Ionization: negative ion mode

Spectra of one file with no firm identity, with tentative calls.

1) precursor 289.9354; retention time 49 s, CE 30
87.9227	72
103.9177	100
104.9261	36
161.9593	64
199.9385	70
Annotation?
Reads as inorganic or metal-containing ion. Confidence 0.80.

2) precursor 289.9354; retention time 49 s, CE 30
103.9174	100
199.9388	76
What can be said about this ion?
Reads as inorganic or metal-containing ion. This scan alone may not settle the call. Confidence 0.78.

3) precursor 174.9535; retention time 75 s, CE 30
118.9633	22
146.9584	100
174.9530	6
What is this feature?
Probably not a sample metabolite as such: calcium adduct ion, CaC3H3O6-. Confidence 0.89.

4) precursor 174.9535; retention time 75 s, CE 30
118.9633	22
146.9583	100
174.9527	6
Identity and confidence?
Probably not a sample metabolite as such: calcium adduct ion, CaC3H3O6-. Confidence 0.89.

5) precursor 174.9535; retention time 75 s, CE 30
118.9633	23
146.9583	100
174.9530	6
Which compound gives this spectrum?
Probably not a sample metabolite as such: calcium adduct ion, CaC3H3O6-. Confidence 0.89.

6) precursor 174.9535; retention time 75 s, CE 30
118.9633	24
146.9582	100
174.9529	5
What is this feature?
Probably not a sample metabolite as such: calcium adduct ion, CaC3H3O6-. Confidence 0.89.

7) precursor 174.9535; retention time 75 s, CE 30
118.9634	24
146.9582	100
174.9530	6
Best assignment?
Probably not a sample metabolite as such: calcium adduct ion, CaC3H3O6-. Confidence 0.89.

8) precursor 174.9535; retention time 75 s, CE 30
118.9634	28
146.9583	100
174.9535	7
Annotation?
Probably not a sample metabolite as such: calcium adduct ion, CaC3H3O6-. Confidence 0.89.

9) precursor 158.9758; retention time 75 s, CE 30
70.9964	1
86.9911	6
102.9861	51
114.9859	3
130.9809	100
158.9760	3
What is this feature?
Probably not a sample metabolite as such: magnesium adduct ion, MgC3H3O6-. Confidence 0.86.

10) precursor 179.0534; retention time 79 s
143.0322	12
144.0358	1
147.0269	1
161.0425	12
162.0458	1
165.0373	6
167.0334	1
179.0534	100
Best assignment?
Mass differences fit H2O to 161.0425, CH4O to 147.0269, 2 H2O to 143.0322.

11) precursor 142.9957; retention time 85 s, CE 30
71.0114	58	CH2F3- loss of C2O3
87.0062	36	CH2F3O- loss of C2O2
96.8600	100
124.9854	44	C3F3O2- loss of H2O
142.9956	73	C3H2F3O3- (precursor)
What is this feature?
Tentative composition C3H2F3O3-. This scan alone may not settle the call. Confidence 0.69.

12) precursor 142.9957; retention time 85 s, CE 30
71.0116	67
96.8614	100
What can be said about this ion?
Tentative composition C3H2F3O3-. This scan alone may not settle the call.

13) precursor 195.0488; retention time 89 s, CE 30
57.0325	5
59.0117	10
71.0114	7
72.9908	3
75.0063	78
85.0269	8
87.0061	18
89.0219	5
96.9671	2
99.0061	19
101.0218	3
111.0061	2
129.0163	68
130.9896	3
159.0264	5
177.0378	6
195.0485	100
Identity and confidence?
Tentative composition C6H11O7-. The call may need more than this one scan. Some main peaks are unassigned, so the spectrum may be mixed.

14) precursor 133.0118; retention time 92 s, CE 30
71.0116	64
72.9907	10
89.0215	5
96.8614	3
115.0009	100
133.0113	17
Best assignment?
Mass differences fit H2O to 115.0009, C2H4O2 to 72.9907.

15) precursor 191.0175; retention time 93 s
129.0163	1
133.0119	100	C4H5O5- loss of C2H2O2
134.0144	3
173.0061	7	C6H5O6- loss of H2O
191.0175	45	C6H7O7- (precursor)
Identity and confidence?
Likely formula C6H8O7 ([M-H]-, ion C6H7O7-). Confidence 0.77.

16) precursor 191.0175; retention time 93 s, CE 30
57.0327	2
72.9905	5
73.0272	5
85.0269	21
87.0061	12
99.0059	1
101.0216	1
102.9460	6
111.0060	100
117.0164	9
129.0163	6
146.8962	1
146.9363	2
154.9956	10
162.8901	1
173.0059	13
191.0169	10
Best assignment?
Mass differences fit H2O to 173.0059, 2 H2O to 154.9956.

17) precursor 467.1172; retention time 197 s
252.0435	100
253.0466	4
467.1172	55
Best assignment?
Tentative composition C21H23O12-. Another ion of the same compound would help confirm this.

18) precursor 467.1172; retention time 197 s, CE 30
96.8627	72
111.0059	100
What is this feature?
Tentative composition C21H23O12-. Another ion of the same compound would help confirm this. Some main peaks are unassigned, so the spectrum may be mixed.

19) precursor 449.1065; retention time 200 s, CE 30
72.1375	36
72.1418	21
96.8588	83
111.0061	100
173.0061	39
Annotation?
Composition C21H21O11-; not identified further. Some main peaks are unassigned, so the spectrum may be mixed.

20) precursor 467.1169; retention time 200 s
449.1066	100	C21H21O11- loss of H2O
451.1100	3
467.1173	38	C21H23O12- (precursor)
Annotation?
Tentative composition C21H23O12-. Another ion of the same compound would help confirm this. Confidence 0.85.

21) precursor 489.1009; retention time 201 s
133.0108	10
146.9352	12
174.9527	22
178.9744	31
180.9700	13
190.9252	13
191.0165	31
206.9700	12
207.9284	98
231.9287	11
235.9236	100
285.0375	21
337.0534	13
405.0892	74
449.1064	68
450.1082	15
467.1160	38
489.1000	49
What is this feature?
Tentative composition C23H21O12-. This scan alone may not settle the call. Some main peaks are unassigned, so the spectrum may be mixed.

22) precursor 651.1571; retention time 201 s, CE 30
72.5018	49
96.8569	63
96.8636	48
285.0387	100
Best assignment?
Tentative composition C29H31O17-. Another ion of the same compound would help confirm this. Some main peaks are unassigned, so the spectrum may be mixed.

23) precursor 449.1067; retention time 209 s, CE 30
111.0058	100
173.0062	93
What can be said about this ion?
Composition C21H21O11-; not identified further. Some main peaks are unassigned, so the spectrum may be mixed.

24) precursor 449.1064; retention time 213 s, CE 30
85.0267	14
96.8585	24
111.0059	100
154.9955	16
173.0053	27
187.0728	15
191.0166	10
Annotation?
Composition C21H21O11-; not identified further. This scan alone may not settle the call. Some main peaks are unassigned, so the spectrum may be mixed.

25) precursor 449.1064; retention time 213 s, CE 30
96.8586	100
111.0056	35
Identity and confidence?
Composition C21H21O11-; not identified further. This scan alone may not settle the call. Some main peaks are unassigned, so the spectrum may be mixed.
